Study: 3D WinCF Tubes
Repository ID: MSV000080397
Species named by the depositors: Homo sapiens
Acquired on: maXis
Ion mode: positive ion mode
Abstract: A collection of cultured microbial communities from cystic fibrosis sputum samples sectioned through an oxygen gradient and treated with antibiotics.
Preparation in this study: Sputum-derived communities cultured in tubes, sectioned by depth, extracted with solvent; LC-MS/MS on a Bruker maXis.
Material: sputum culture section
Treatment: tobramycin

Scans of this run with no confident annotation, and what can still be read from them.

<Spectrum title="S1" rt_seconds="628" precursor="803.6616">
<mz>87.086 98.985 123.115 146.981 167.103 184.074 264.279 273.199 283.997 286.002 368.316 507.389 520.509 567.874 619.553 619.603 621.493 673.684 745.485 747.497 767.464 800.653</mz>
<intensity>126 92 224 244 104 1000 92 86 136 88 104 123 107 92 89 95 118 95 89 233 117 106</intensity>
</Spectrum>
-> Assigned ions: 621.493 C33H70N2O6P+, 520.509 C34H66NO2+, 507.389 C26H56N2O5P+, 368.316 C22H42NO3+, 167.103 C5H15N2O4+, 98.985 H4O4P+. Tentative composition C45H92N2O7P+.

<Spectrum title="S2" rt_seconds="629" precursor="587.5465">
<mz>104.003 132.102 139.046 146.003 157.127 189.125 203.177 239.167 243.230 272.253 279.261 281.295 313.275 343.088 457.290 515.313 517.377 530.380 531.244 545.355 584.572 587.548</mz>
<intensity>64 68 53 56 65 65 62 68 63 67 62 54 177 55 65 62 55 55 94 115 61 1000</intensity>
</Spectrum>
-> The ion is C36H72N2NaO2+. Another ion of the same compound would help confirm this.

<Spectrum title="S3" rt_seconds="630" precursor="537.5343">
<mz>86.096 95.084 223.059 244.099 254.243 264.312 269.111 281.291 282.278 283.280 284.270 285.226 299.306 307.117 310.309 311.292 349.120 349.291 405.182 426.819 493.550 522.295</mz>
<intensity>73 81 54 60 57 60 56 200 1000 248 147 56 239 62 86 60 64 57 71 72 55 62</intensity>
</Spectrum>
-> Fragment formulas: 310.309 C20H40NO+, 299.306 C18H39N2O+, 282.278 C18H36NO+. Tentative composition C34H69N2O2+.
Possible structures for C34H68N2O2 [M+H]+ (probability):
  0.20 N-[2-(hexadecanoylamino)ethyl]hexadecanamide, CCCCCCCCCCCCCCCC(=O)NCCNC(=O)CCCCCCCCCCCCCCC
  0.03 2-hexyl-N-[2-(2-hexyldecanoylamino)ethyl]decanamide, CCCCCCCCC(CCCCCC)C(=O)NCCNC(=O)C(CCCCCC)CCCCCCCC
  0.77 none of these

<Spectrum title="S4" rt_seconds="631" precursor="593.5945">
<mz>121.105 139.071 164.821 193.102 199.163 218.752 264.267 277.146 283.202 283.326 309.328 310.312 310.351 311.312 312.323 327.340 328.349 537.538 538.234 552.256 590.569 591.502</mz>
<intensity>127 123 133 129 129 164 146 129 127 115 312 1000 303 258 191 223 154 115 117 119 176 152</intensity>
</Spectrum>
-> Fragments: 312.323 C20H42NO+, 310.312 C20H40NO+. Tentative composition C38H77N2O2+.

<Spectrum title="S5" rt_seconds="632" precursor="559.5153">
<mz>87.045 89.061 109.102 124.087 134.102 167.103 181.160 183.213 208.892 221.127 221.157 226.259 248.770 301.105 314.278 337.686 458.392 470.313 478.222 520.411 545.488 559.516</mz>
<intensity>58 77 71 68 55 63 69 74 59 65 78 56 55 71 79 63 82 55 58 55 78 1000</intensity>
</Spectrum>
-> Tentative composition C34H68N2NaO2+. Another ion of the same compound would help confirm this.

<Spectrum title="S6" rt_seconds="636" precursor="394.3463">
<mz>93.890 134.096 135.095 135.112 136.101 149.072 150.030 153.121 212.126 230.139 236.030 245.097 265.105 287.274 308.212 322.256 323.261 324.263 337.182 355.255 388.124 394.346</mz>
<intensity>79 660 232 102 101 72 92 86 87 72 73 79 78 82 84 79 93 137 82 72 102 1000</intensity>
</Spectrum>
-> Tentative composition C28H44N+. A better scan would help confirm this.

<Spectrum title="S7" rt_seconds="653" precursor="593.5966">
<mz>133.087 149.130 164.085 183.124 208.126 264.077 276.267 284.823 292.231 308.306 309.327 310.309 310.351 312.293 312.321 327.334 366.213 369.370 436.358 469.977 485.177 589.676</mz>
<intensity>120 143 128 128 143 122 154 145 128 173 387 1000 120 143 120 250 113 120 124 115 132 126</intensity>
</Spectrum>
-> Main product ions: 310.309 C20H40NO+, 309.327 C20H41N2+. Tentative composition C38H77N2O2+.

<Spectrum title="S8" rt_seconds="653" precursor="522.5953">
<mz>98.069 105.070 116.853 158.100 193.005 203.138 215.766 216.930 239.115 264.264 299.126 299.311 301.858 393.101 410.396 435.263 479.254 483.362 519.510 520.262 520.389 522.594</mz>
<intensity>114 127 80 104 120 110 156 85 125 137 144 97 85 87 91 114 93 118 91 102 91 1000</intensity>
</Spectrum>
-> Tentative composition C36H76N+. A better scan would help confirm this.

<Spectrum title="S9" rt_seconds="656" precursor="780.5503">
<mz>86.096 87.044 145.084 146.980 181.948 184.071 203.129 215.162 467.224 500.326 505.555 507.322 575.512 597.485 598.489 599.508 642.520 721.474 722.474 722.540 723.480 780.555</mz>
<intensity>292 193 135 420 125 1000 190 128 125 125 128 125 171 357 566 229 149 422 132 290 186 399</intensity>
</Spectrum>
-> Main product ions: 721.474 C39H71NaO8P+, 599.508 C34H73NaO4P+, 87.044 C4H7O2+, 86.096 C5H12N+. Tentative composition C42H80NNaO8P+. Likely class: Glycerophospholipids.

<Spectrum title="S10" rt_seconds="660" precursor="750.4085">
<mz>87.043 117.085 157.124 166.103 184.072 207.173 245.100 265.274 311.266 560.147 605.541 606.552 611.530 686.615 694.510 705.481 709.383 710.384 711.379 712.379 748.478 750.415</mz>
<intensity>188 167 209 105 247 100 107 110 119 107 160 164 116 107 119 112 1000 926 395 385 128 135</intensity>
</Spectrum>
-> Small ions: 87.043 C4H7O2+.

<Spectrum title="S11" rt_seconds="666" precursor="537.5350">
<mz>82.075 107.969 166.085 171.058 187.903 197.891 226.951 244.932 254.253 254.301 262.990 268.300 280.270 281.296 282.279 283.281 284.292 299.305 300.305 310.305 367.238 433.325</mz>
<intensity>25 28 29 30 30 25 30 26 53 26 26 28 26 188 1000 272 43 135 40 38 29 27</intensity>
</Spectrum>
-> Ion C34H69N2O2+, likely [M+H]+ of C34H68N2O2; structure open. A better scan would help confirm this.
Possible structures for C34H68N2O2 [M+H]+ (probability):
  0.15 N-[2-(hexadecanoylamino)ethyl]hexadecanamide, CCCCCCCCCCCCCCCC(=O)NCCNC(=O)CCCCCCCCCCCCCCC
  0.85 none of these

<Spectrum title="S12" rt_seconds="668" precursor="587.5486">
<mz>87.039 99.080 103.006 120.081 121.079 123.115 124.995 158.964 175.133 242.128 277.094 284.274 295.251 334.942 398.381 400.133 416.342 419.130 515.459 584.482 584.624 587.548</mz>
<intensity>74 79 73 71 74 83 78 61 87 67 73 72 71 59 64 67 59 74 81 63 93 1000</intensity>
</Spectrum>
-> Tentative composition C36H72N2NaO2+. Another ion of the same compound would help confirm this.

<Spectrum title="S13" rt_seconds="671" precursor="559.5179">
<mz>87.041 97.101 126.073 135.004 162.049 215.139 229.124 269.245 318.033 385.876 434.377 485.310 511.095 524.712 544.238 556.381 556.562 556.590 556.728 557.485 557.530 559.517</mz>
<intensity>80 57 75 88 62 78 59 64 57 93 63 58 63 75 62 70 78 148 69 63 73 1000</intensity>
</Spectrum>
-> Tentative composition C34H68N2NaO2+. Another ion of the same compound would help confirm this.

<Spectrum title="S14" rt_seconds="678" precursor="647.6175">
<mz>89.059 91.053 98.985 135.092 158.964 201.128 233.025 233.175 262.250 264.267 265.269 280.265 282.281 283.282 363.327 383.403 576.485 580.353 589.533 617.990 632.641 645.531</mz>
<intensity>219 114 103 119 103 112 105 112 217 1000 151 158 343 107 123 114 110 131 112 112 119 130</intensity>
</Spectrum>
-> Tentative composition C42H80NO3+. What was isolated is the M+1 isotope of that ion.

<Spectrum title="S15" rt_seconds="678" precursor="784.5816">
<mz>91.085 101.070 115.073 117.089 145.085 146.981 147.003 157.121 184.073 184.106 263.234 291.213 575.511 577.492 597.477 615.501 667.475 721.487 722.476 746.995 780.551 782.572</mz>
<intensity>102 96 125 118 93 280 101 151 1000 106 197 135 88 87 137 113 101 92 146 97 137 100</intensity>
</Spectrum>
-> Fragment formulas: 615.501 C39H67O5+, 263.234 C18H31O+, 157.121 C9H17O2+, 145.085 C7H13O3+. Ion C44H83NO8P+, likely [M+H]+ of C44H82NO8P; structure open. Likely class: Glycerophospholipids.

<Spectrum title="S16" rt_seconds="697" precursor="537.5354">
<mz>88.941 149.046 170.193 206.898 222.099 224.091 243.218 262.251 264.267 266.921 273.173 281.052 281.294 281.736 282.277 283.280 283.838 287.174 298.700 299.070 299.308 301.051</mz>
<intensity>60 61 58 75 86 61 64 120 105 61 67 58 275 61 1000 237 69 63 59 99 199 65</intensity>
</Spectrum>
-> Assigned ions: 282.277 C18H36NO+, 281.294 C18H37N2+, 264.267 C18H34N+, 262.251 C18H32N+. Tentative composition C34H69N2O2+.
Possible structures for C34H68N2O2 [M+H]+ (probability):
  0.29 N-[2-(hexadecanoylamino)ethyl]hexadecanamide, CCCCCCCCCCCCCCCC(=O)NCCNC(=O)CCCCCCCCCCCCCCC
  0.71 none of these

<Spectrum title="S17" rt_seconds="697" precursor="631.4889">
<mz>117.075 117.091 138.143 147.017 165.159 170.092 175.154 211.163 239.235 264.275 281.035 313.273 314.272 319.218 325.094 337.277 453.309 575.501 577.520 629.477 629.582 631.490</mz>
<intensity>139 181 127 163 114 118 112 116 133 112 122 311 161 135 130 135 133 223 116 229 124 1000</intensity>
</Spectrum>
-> Tentative composition C39H67O6+. A better scan would help confirm this.

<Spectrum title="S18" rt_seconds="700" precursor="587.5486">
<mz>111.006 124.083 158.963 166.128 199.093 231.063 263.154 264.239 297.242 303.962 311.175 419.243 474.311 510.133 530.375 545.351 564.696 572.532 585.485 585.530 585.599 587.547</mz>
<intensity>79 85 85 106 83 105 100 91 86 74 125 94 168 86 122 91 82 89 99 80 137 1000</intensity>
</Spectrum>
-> Tentative composition C36H72N2NaO2+. Another ion of the same compound would help confirm this.

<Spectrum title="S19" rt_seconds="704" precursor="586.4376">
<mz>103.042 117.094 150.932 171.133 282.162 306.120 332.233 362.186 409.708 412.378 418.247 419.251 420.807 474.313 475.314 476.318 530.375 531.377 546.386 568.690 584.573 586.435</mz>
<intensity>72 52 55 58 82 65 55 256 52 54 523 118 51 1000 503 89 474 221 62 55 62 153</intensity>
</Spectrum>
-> Fragments: 530.375 C32H53NO3P+, 474.313 C28H45NO3P+, 418.247 C24H37NO3P+, 362.186 C20H29NO3P+, 332.233 C17H35NO3P+. Ion C36H61NO3P+, likely [M+H]+ of C36H60NO3P; structure open. Likely class: Benzene and substituted derivatives.
Possible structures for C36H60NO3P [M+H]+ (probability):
  0.11 CCCCN(CCCC)P(=O)(Oc1ccc(C(C)(C)C)cc1C(C)(C)C)Oc1ccc(C(C)(C)C)cc1C(C)(C)C (in silico)
  0.03 CC(C)(C)c1cc(C(C)(C)C)c(OP(N)(=O)Oc2c(C(C)(C)C)cc(C(C)(C)C)cc2C(C)(C)C)c(C(C)(C)C)c1 (in silico)
  0.86 none of these

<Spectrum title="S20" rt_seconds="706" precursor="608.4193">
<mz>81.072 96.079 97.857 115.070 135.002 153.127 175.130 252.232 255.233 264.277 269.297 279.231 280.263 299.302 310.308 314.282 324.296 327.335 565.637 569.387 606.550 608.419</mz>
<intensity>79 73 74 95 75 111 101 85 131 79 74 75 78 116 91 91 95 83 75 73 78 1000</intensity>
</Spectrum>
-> Tentative composition C36H60NNaO3P+. Another ion of the same compound would help confirm this.

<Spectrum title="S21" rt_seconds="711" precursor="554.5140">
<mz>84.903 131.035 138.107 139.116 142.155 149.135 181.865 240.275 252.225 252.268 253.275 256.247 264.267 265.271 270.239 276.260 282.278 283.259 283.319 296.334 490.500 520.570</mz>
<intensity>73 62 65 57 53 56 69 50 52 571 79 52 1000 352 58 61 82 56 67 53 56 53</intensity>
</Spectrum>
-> Assigned ions: 490.500 C33H64NO+, 282.278 C18H36NO+, 264.267 C18H34N+, 252.268 C17H34N+. Likely the lipid Cer 34:1;O3 (C34H67NO4, [M+H]+).

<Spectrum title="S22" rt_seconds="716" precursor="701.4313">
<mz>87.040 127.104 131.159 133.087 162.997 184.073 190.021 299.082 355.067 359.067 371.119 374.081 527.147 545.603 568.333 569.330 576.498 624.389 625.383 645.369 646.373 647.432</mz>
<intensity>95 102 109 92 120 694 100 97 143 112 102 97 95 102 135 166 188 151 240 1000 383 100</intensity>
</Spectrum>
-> Precursor loses C4H8 to 645.369.
